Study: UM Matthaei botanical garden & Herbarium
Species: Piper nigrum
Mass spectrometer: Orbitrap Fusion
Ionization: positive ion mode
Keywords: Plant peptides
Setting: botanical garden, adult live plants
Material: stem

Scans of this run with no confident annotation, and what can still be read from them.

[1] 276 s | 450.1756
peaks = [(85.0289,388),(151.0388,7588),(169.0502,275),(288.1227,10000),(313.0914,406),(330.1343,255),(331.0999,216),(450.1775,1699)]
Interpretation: Best ion formula, uncertain: C22H28NO9+.
Ranked candidates for C22H27NO9 [M+H]+: COc1ccc(CNC(=O)c2ccc(OC)cc2OC2OC(CO)C(O)C(O)C2O)cc1: 12% | COc1ccc(CNC(=O)c2c(OC)cccc2OC2OC(CO)C(O)C(O)C2O)cc1: 10% | something else: 78%
Peak formulas, by exact mass: 151.0388 C8H7O3+ | 288.1227 C16H18NO4+ | 313.0914 C14H17O8+ | 450.1775 C22H28NO9+ precursor

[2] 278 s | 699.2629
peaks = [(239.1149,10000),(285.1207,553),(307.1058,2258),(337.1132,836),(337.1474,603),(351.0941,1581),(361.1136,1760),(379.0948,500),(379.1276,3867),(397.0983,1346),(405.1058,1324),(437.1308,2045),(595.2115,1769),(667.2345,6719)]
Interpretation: Best ion formula, uncertain: C36H43O14+. This scan alone may not settle the call.

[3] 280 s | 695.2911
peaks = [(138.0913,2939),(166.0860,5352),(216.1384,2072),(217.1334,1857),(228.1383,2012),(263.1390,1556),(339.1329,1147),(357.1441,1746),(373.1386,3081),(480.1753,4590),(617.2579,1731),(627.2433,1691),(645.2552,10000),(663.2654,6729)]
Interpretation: Ion C35H43N4O11+, likely [M+H]+ of C35H42N4O11; structure open. This scan alone may not settle the call.
Peak formulas, by exact mass: 138.0913 C8H12NO+ | 166.0860 C9H12NO2+ | 216.1384 C14H18NO+ | 217.1334 C13H17N2O+ | 228.1383 C15H18NO+ | 263.1390 C14H19N2O3+ | 339.1329 C19H19N2O4+ | 357.1441 C19H21N2O5+ | 373.1386 C19H21N2O6+ | 480.1753 C25H26N3O7+ | 617.2579 C30H39N3O11+• | 645.2552 C34H37N4O9+ | 663.2654 C34H39N4O10+

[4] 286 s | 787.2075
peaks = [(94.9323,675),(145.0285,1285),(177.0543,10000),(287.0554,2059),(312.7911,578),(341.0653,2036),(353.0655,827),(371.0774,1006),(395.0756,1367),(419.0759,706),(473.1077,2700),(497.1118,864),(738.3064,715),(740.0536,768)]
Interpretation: [M+H]+ of C37H38O19; a weak lead is COc1cc(C=CC(=O)OC2C(c3c(O)c(C4OC(CO)C(O)C(O)C4O)c4oc(-c5ccc(O)c(O)c5)cc(=O)c4c3O)OC(CO)C(O)C2O)ccc1O or something close to it.
Ranked candidates for C37H38O19 [M+H]+: COc1cc(C=CC(=O)OC2C(c3c(O)c(C4OC(CO)C(O)C(O)C4O)c(O)c4c(=O)cc(-c5ccc(O)c(O)c5)oc34)OC(CO)C(O)C2O)ccc1O: 12% | COc1cc(C=CC(=O)OCC2OC(c3c(O)c(C4OC(CO)C(O)C(O)C4O)c4oc(-c5ccc(O)c(O)c5)cc(=O)c4c3O)C(O)C(O)C2O)ccc1O (in silico): 4% | COc1cc(C=CC(=O)OC2C(c3c(O)c(C4OC(CO)C(O)C(O)C4O)c4oc(-c5ccc(O)c(O)c5)cc(=O)c4c3O)OC(CO)C(O)C2O)ccc1O: 3% | something else: 81%
Peak formulas, by exact mass: 145.0285 C9H5O2+ | 177.0543 C10H9O3+ | 287.0554 C15H11O6+ | 341.0653 C18H13O7+ | 353.0655 C19H13O7+ | 371.0774 C19H15O8+ | 395.0756 C21H15O8+ | 419.0759 C23H15O8+ | 473.1077 C23H21O11+ | 497.1118 C18H25O16+

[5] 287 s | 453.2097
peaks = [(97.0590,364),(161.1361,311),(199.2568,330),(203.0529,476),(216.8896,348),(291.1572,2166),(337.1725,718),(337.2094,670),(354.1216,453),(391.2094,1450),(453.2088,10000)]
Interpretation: Best ion formula, uncertain: C21H34NaO9+.
Ranked candidates for C21H34O9 [M+Na]+: CC1CC2OC(=O)C(C)C2CC2(C)C(OC3OC(CO)C(O)C(O)C3O)OCCC12: 20% | CC1CC2OC(=O)C(C)C2CC2(C)C(OC3OC(CO)C(O)C(O)C3O)CC(O)C12: 6% | something else: 74%
Peak formulas, by exact mass: 203.0529 C6H12NaO6+ | 291.1572 C15H24NaO4+ | 391.2094 C20H32NaO6+ | 453.2088 C21H34NaO9+ precursor

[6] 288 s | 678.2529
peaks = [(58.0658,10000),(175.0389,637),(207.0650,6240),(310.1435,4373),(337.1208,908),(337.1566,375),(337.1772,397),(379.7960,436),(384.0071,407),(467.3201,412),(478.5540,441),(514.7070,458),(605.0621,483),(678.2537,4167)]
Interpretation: Candidate ion formulas, none certain: C34H41NNaO12+, score 0.41. By mass alone: 58.0658 C3H8N+.

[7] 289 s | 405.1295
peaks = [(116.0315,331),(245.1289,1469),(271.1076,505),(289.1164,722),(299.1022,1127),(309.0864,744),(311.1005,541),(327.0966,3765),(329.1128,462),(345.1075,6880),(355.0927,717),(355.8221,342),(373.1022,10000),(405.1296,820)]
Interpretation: Ion C19H21N2O8+, likely [M+H]+ of C19H20N2O8; structure open.
Peak formulas, by exact mass: 245.1289 C14H17N2O2+ | 271.1076 C15H15N2O3+ | 299.1022 C16H15N2O4+ | 309.0864 C17H13N2O4+ | 327.0966 C17H15N2O5+ | 329.1128 C17H17N2O5+ | 345.1075 C17H17N2O6+ | 355.0927 C18H15N2O6+ | 373.1022 C18H17N2O7+ | 405.1296 C19H21N2O8+ precursor

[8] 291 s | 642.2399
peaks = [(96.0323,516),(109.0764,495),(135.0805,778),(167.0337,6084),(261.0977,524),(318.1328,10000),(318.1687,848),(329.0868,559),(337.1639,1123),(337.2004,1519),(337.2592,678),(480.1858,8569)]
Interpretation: Best ion formula, uncertain: C29H40NO15+.
Peak formulas, by exact mass: 135.0805 C9H11O+ | 167.0337 C8H7O4+ | 261.0977 C11H17O7+ | 318.1328 C17H20NO5+ | 318.1687 C18H24NO4+ | 329.0868 C14H17O9+ | 337.1639 C18H25O6+ | 337.2004 C19H29O5+ | 480.1858 C23H30NO10+
